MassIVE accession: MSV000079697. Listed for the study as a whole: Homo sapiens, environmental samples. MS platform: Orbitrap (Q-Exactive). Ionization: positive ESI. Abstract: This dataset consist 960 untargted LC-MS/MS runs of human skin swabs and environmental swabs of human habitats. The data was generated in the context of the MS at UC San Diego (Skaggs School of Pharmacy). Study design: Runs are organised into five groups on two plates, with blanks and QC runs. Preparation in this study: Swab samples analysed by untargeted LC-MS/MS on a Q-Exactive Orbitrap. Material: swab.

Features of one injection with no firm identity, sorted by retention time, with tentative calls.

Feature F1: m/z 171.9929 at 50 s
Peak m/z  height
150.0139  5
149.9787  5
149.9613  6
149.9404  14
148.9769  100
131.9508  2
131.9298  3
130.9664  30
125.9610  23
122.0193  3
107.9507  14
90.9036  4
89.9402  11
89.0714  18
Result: Reads as inorganic or metal-containing ion. (p = 0.80)

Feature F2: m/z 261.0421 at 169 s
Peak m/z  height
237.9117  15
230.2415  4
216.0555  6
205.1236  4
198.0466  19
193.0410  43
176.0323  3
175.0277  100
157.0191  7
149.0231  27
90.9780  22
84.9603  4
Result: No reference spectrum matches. Candidate ion formulas, none certain: C13H10ClN2O2+ (score 0.09, explains 35%).

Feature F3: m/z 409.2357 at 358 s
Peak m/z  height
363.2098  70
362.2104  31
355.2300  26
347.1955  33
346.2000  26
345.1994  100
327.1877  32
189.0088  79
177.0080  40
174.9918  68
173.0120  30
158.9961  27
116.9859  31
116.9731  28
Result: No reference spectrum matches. Formula: undetermined.

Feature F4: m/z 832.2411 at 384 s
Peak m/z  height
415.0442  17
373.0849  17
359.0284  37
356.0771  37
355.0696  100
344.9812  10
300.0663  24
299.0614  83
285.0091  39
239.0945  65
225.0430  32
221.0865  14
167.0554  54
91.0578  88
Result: Reads as siloxane background ion. (p = 0.95)

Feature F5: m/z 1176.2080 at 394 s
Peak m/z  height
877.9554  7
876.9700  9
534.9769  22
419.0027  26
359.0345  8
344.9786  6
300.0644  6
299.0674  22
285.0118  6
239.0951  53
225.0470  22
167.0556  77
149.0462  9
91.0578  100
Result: Reads as siloxane background ion. (p = 0.95)

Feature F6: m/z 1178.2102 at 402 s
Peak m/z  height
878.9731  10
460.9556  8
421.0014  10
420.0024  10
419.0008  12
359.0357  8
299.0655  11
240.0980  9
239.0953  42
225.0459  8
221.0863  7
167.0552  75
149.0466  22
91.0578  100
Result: Reads as siloxane background ion. (p = 0.95)

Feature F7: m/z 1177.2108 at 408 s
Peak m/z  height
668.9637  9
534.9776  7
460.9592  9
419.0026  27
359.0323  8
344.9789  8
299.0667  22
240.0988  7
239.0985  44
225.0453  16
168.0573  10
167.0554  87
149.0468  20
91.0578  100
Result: Reads as siloxane background ion. (p = 0.95)
